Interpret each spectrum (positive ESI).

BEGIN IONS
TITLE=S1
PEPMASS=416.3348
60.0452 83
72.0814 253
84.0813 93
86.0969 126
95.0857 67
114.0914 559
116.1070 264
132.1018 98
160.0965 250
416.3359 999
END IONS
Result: C23H46NO5+; most likely C23H45NO5 as [M+H]+. No structure assigned. Confidence 0.84. Collision energy 27.5.
Fragment ions: 60.0452 C2H6NO+; 72.0814 C4H10N+; 84.0813 C5H10N+; 86.0969 C5H12N+; 95.0857 C7H11+; 114.0914 C6H12NO+; 116.1070 C6H14NO+; 132.1018 C6H14NO2+; 160.0965 C7H14NO3+; 416.3359 precursor

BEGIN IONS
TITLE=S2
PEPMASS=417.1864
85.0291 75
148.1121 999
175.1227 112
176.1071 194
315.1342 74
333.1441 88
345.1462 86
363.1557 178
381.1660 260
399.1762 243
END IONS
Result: Losses from the precursor: H2O to 399.1762, 2 H2O to 381.1660, 3 H2O to 363.1557. Tentative formulas, best first: C18H29N2O9+, score 0.87. If right, neutral C18H28N2O9, [M+H]+. Assuming C18H29N2O9+: fragments: 399.1762 C18H27N2O8+, 381.1660 C18H25N2O7+, 363.1557 C18H23N2O6+, 345.1462 C18H21N2O5+, 333.1441 C17H21N2O5+, 315.1342 C17H19N2O4+, 176.1071 C11H14NO+, 175.1227 C11H15N2+, 148.1121 C10H14N+, 85.0291 C4H5O2+. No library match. Collision energy 27.5.

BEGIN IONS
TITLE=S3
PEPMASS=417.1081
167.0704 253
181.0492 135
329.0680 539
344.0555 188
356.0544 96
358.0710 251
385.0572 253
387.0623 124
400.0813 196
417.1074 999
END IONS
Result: Losses from the precursor: NH3 to 400.0813. Tentative formulas, best first: C23H17N2O6+, score 0.77; C15H21N4O8S+, score 0.09. Assuming C23H17N2O6+: fragments: 400.0813 C23H14NO6+, 387.0623 C21H11N2O6+, 358.0710 C21H12NO5+, 181.0492 C9H9O4+. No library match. Collision energy 27.5.

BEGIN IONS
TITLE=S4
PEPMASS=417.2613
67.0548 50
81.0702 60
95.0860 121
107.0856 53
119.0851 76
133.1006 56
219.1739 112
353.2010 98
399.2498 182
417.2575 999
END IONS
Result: Tentative formulas, best first: C23H38NaO5+, score 0.83. If right, neutral C23H38O5, [M+Na]+. Assuming C23H38NaO5+: main product ions: 399.2498 C23H36NaO4+, 219.1739 C15H23O+, 133.1006 C10H13+, 119.0851 C9H11+, 107.0856 C8H11+, 95.0860 C7H11+, 81.0702 C6H9+, 67.0548 C5H7+. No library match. Collision energy 27.5.

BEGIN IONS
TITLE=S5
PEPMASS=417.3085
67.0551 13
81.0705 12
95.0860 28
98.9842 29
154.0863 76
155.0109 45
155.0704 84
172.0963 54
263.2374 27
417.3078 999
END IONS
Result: Small ions: 155.0704 C8H11O3+, 154.0863 C8H12NO2+, 95.0860 C7H11+, 81.0705 C6H9+. Formula: undetermined. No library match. Collision energy 27.5.

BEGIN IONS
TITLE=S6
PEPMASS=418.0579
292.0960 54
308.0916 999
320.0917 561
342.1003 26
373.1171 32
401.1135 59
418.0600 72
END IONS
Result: Formula: undetermined. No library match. Collision energy 27.5.

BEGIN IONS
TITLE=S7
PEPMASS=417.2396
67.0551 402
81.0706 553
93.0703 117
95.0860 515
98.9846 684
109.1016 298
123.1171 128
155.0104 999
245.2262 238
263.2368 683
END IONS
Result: Best ion formula, uncertain: C21H38O6P+. Confidence 0.64. Collision energy 27.5.
Structure candidates for C21H37O6P [M+H]+, most likely first: CPA(18:2(9Z,12Z)/0:0), CCCCCC=CCC=CCCCCCCCC(=O)OCC1COP(=O)(O)O1 43%; none of these 57%
Fragment ions: 67.0551 C5H7+; 81.0706 C6H9+; 93.0703 C7H9+; 95.0860 C7H11+; 98.9846 H4O4P+; 109.1016 C8H13+; 123.1171 C9H15+; 155.0104 C3H8O5P+; 245.2262 C18H29+ loss of C3H9O6P; 263.2368 C18H31O+ loss of C3H7O5P

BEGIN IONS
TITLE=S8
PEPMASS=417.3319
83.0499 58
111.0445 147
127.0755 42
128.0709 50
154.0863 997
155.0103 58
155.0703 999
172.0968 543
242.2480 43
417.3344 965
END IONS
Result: Small ions: 172.0968 C8H14NO3+, 155.0703 C8H11O3+, 154.0863 C8H12NO2+, 111.0445 C6H7O2+, 83.0499 C5H7O+. Tentative formulas, best first: C22H45N2O5+, score 0.45. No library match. Collision energy 27.5.

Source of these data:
Species named by the depositors: Coptis chinensis
MS platform: Q Exactive
Study: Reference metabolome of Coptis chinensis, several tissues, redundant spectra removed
